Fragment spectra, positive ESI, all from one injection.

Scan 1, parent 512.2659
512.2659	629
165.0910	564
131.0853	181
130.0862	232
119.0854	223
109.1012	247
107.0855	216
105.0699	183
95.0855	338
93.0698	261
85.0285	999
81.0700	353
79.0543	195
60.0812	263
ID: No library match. Formula candidates: C26H42NO7S+ (score 0.42, explains 100%); C29H38NO7+ (score 0.12, explains 100%). Small ions: 131.0853 C10H11+, 130.0862 C6H12NO2+, 119.0854 C9H11+, 109.1012 C8H13+, 107.0855 C8H11+, 105.0699 C8H9+, 95.0855 C7H11+, 93.0698 C7H9+, 85.0285 C4H5O2+, 81.0700 C6H9+, 79.0543 C6H7+, 60.0812 C3H10N+. RT = 5.1 min

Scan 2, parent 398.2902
381.3153	999
171.1168	893	C13H15+
147.1167	716	C11H15+
145.1011	873	C11H13+
133.1011	675
131.0855	866	C10H11+
121.1011	704
119.0855	707	C9H11+
109.1012	724	C8H13+
105.0698	656	C8H9+
95.0855	859	C7H11+
93.0698	847	C7H9+
91.0542	879	C7H7+
81.0700	955	C6H9+
ID: Ion C22H40NO5+, likely [M+NH4]+ of C22H36O5; structure open. RT = 5.0 min

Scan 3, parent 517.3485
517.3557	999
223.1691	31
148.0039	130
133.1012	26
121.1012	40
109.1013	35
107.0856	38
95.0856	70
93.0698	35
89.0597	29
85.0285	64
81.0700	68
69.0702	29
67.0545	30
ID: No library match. No confident formula. Small ions: 109.1013 C8H13+, 107.0856 C8H11+, 95.0856 C7H11+, 93.0698 C7H9+, 89.0597 C4H9O2+, 85.0285 C4H5O2+, 81.0700 C6H9+, 69.0702 C5H9+, 67.0545 C5H7+. RT = 5.1 min

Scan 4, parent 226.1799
226.1802	229	precursor
167.1430	171	C11H19O+ (C2H5NO lost)
156.1384	154	C9H18NO+ (C4H6O lost)
114.1277	999	C7H16N+
109.1012	57	C8H13+
107.0855	46	C8H11+
95.0855	54	C7H11+
93.0698	63	C7H9+
83.0492	197	C5H7O+
81.0700	63	C6H9+
69.0701	43	C5H9+
67.0545	51	C5H7+
60.0448	108	C2H6NO+
55.0547	49	C4H7+
ID: Ion C13H24NO2+, likely [M+H]+ of C13H23NO2; structure open. RT = 5.1 min

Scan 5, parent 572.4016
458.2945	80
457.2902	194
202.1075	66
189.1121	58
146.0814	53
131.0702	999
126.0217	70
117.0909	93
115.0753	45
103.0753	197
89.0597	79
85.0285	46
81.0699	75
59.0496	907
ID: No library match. No confident formula. Small ions: 146.0814 C6H12NO3+, 131.0702 C6H11O3+, 103.0753 C5H11O2+, 89.0597 C4H9O2+, 81.0699 C6H9+, 59.0496 C3H7O+. RT = 4.9 min

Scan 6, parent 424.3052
424.3097	43	precursor
372.2613	113
371.2581	999	C24H35O3+ (2 H2O + NH3 lost)
354.2509	42
353.2476	367	C24H33O2+ (H9NO3 lost)
335.2364	145	C24H31O+ (H11NO4 lost)
ID: Likely 3-Dehydrocholic acid, CC(CCC(=O)O)C1CCC2C3C(O)CC4CC(=O)CCC4(C)C3CC(O)C12C or a close isomer (C24H38O5, [M+NH4]+). Class: Steroids and steroid derivatives. RT = 4.9 min.
Possible structures for C24H38O5 [M+NH4]+ (probability): 3-Dehydrocholic acid, CC(CCC(=O)O)C1CCC2C3C(O)CC4CC(=O)CCC4(C)C3CC(O)C12C, p=0.31; none of these, p=0.69

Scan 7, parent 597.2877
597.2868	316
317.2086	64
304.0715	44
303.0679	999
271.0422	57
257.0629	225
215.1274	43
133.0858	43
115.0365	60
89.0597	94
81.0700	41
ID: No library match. Formula candidates: C28H46NaO12+ (score 0.18, explains 94%). Small ions: 89.0597 C4H9O2+. RT = 5.1 min

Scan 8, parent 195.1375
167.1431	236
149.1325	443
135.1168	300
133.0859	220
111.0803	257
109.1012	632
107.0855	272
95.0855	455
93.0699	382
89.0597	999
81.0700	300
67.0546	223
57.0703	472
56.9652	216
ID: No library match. No confident formula. Losses from the precursor: CO to 167.1431, CH2O2 to 149.1325, C2H4O2 to 135.1168. Small ions: 167.1431 C11H19O+, 149.1325 C11H17+, 135.1168 C10H15+, 109.1012 C8H13+, 107.0855 C8H11+, 95.0855 C7H11+, 93.0699 C7H9+, 89.0597 C4H9O2+, 81.0700 C6H9+, 67.0546 C5H7+, 57.0703 C4H9+. RT = 5.1 min

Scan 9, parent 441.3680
441.3707	305	precursor
299.2323	999	C16H31N2O3+
269.2584	948	C16H33N2O+
240.1958	255	C14H26NO2+
210.2217	100	C14H28N+
205.1224	82	C13H17O2+
165.0910	386	C10H13O2+
149.0962	95	C10H13O+
128.1070	89	C7H14NO+
109.1012	122	C8H13+
95.0855	139	C7H11+
86.0965	107	C5H12N+
84.0809	100	C5H10N+
81.0700	148	C6H9+
ID: Best ion formula, uncertain: C25H49N2O4+. RT = 5.1 min

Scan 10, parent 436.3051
372.2613	112
371.2580	999	C24H35O3+ (CH7NO2 lost)
353.2475	345	C24H33O2+ (CH9NO3 lost)
335.2364	142	C24H31O+
205.1221	93	C13H17O2+
195.1378	54	C12H19O2+
191.1065	349	C12H15O2+
161.1326	51	C12H17+
151.0753	200	C9H11O2+
135.1166	46	C10H15+
109.1012	46	C8H13+
95.0855	70	C7H11+
93.0699	51	C7H9+
81.0700	113	C6H9+
ID: Best ion formula, uncertain: C25H42NO5+. This scan alone may not settle the call. RT = 4.9 min

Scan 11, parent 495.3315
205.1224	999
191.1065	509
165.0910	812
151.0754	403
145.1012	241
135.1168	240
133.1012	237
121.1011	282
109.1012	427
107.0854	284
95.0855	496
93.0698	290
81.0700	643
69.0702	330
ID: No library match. No confident formula. Small ions: 145.1012 C11H13+, 135.1168 C10H15+, 109.1012 C8H13+, 107.0854 C8H11+, 95.0855 C7H11+, 93.0698 C7H9+, 81.0700 C6H9+, 69.0702 C5H9+. RT = 5.0 min

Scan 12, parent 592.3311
303.1697	634
277.2158	376	C18H29O2+
251.2005	623	C16H27O2+
180.1019	999	C10H14NO2+
148.0039	243
143.0339	279	C6H7O4+
135.1168	381	C10H15+
121.1012	412
109.1012	305	C8H13+
107.0854	318	C8H11+
95.0855	504	C7H11+
93.0699	355	C7H9+
81.0700	490	C6H9+
67.0546	251	C5H7+
ID: Best ion formula, uncertain: C28H50NO12+. This spectrum alone may not be enough to confirm it. RT = 5.1 min

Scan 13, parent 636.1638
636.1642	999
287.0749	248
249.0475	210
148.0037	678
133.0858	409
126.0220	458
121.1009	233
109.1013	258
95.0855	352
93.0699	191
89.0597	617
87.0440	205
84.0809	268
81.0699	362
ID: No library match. No confident formula. Small ions: 109.1013 C8H13+, 95.0855 C7H11+, 93.0699 C7H9+, 89.0597 C4H9O2+, 87.0440 C4H7O2+, 84.0809 C5H10N+, 81.0699 C6H9+. RT = 5.1 min

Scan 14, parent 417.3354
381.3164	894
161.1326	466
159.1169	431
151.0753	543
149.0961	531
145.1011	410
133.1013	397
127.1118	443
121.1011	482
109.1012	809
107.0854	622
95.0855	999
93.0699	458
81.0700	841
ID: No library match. No confident formula. Small ions: 161.1326 C12H17+, 159.1169 C12H15+, 149.0961 C10H13O+, 145.1011 C11H13+, 127.1118 C8H15O+, 109.1012 C8H13+, 107.0854 C8H11+, 95.0855 C7H11+, 93.0699 C7H9+, 81.0700 C6H9+. RT = 5.0 min

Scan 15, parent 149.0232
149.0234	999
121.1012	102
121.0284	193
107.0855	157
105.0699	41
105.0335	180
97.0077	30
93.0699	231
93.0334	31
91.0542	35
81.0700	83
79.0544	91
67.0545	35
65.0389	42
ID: Ion formula C8H5O3+; adduct and structure open. RT = 4.9 min

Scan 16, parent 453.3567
343.2632	332
325.2521	999
307.2411	612
281.2257	238
225.1641	139	C17H21+
199.1480	232	C15H19+
159.1168	138	C12H15+
121.1012	139
119.0854	134	C9H11+
109.1012	292	C8H13+
107.0854	172	C8H11+
95.0854	281	C7H11+
93.0698	156	C7H9+
81.0700	346	C6H9+
ID: Ion formula C27H49O5+; adduct and structure open. Class: Steroids and steroid derivatives. RT = 5.1 min

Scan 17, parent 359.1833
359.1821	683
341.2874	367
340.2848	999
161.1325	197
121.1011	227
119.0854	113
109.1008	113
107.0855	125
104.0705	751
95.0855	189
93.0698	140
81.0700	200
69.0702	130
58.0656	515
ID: Best ion formula, uncertain: C19H28NaO5+. This scan alone may not settle the call. RT = 4.9 min

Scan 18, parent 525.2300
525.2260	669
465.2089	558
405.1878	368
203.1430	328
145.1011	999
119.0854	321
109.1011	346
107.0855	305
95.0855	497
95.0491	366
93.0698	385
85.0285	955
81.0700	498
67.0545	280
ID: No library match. Formula candidates: C21H37N2O13+ (score 0.37, explains 100%). Losses from the precursor: C2H4O2 to 465.2089. Small ions: 145.1011 C11H13+, 119.0854 C9H11+, 109.1011 C8H13+, 107.0855 C8H11+, 95.0855 C7H11+, 93.0698 C7H9+, 85.0285 C4H5O2+, 81.0700 C6H9+, 67.0545 C5H7+. RT = 5.1 min

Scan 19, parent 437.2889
213.1481	115	C12H21O3+
205.1223	184	C13H17O2+
195.1378	376	C12H19O2+
191.1065	999	C12H15O2+
177.1272	148	C12H17O+
177.0911	122	C11H13O2+
159.1167	64	C12H15+
151.0753	498	C9H11O2+
149.1325	235	C11H17+
135.1168	97	C10H15+
107.0854	70	C8H11+
95.0855	86	C7H11+
93.0698	63	C7H9+
81.0700	394	C6H9+
ID: Ion C25H41O6+, likely [M+H]+ of C25H40O6; structure open. RT = 5.0 min

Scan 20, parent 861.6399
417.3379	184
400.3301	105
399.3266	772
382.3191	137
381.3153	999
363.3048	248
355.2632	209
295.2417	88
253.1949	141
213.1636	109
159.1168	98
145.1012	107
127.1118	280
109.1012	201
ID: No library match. No confident formula. Small ions: 159.1168 C12H15+, 145.1012 C11H13+, 127.1118 C8H15O+, 109.1012 C8H13+. RT = 5.0 min

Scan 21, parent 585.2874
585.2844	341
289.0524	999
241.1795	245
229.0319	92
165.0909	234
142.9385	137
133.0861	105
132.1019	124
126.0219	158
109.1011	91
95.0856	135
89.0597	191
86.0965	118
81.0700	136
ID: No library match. No confident formula. Small ions: 132.1019 C6H14NO2+, 109.1011 C8H13+, 95.0856 C7H11+, 89.0597 C4H9O2+, 86.0965 C5H12N+, 81.0700 C6H9+. RT = 5.1 min

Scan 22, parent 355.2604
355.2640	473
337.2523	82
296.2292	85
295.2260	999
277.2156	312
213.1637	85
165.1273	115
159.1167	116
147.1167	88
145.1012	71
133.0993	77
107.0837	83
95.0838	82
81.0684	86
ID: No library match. Formula candidates: C19H35N2O4+ (score 0.11, explains 54%). Small ions: 159.1167 C12H15+, 147.1167 C11H15+, 145.1012 C11H13+. RT = 5.0 min

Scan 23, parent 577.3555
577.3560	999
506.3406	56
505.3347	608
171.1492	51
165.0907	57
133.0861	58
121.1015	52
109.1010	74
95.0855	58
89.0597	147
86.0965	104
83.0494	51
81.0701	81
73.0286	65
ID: Best ion formula, uncertain: C40H46N2Na+. Another ion of the same compound would help confirm this. RT = 4.9 min

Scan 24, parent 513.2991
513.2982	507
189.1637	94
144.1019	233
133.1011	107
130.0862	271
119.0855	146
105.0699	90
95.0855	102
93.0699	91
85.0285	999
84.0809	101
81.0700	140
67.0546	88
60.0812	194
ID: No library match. Formula candidates: C26H45N2O6S+ (score 0.39, explains 100%). Small ions: 144.1019 C7H14NO2+, 130.0862 C6H12NO2+, 119.0855 C9H11+, 105.0699 C8H9+, 95.0855 C7H11+, 93.0699 C7H9+, 85.0285 C4H5O2+, 84.0809 C5H10N+, 81.0700 C6H9+, 67.0546 C5H7+, 60.0812 C3H10N+. RT = 4.9 min

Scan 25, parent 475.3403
475.3427	999	precursor
219.1382	112	C14H19O2+
205.1223	137	C13H17O2+
188.1281	117
165.0910	371	C10H13O2+
159.1167	89	C12H15+
121.1011	105
109.1012	185	C8H13+
107.0855	106	C8H11+
95.0855	185	C7H11+
93.0698	112	C7H9+
85.0285	180	C4H5O2+
81.0700	201	C6H9+
69.0702	96	C5H9+
ID: Ion C29H47O5+, likely [M+H]+ of C29H46O5; structure open. This scan alone may not settle the call. RT = 5.0 min

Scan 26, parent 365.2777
365.2773	999	precursor
325.1672	58
307.2712	526	C17H36N2NaO+ (C2H2O2 lost)
262.2138	401	C15H29NNaO+
241.1796	94	C14H25O3+
240.2320	290	C15H30NO+
144.1017	79	C7H14NO2+
126.0525	496	C4H9NNaO2+
109.1012	48	C8H13+
107.0856	43	C8H11+
95.0855	87	C7H11+
85.0285	42	C4H5O2+
84.0808	58	C5H10N+
81.0701	67	C6H9+
ID: Likely Lauramidopropyl betaine, CCCCCCCCCCCC(=O)NCCC[N+](C)(C)CC(=O)[O-] or a close isomer (C19H38N2O3, [M+Na]+). Class: Carboxylic acids and derivatives. RT = 5.0 min.
Possible structures for C19H38N2O3 [M+Na]+ (probability): Lauramidopropyl betaine, CCCCCCCCCCCC(=O)NCCC[N+](C)(C)CC(=O)[O-], p=0.88; none of these, p=0.12

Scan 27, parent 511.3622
205.1223	274	C13H17O2+
203.1064	141	C13H15O2+
191.1065	169	C12H15O2+
165.0910	999	C10H13O2+
135.1167	139	C10H15+
123.1167	162	C9H15+
121.1011	150
109.1012	304	C8H13+
107.0856	167	C8H11+
95.0855	311	C7H11+
93.0698	147	C7H9+
89.0597	134
81.0700	364	C6H9+
69.0702	166	C5H9+
ID: Ion C29H51O7+, likely [M+H]+ of C29H50O7; structure open. RT = 5.0 min.
Possible structures for C29H50O7 [M+H]+ (probability): CC1=C(C)C(=O)C(CCC(C)(O)CCCC(C)(O)CCCC(C)(O)CCC(O)C(C)(C)O)=C(C)C1=O (in silico), p=0.12; none of these, p=0.88

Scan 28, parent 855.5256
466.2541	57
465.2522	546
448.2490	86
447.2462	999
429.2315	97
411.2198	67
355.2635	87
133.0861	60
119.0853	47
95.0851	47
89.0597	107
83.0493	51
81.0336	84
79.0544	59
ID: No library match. No confident formula. Small ions: 89.0597 C4H9O2+, 83.0493 C5H7O+, 81.0336 C5H5O+, 79.0544 C6H7+. RT = 4.9 min

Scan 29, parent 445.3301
205.1224	134	C13H17O2+
191.1065	344	C12H15O2+
189.1273	262	C13H17O+
177.0908	120	C11H13O2+
175.1117	98	C12H15O+
151.0753	999	C9H11O2+
149.0961	215	C10H13O+
148.0604	160
130.0498	299
121.1011	102
109.1012	177	C8H13+
95.0855	173	C7H11+
84.0444	124
81.0700	227	C6H9+
ID: Ion C28H45O4+, likely [M+H]+ of C28H44O4; structure open. Class: Prenol lipids. RT = 5.1 min

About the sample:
Source: Homo sapiens
MS platform: Q Exactive
Study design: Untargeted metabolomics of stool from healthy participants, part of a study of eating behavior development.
Material: stool
Extract: ethanol-water (9:1)
Method: C18 RP-UHPLC, Q Exactive, positive mode
Clinical group: healthy
Data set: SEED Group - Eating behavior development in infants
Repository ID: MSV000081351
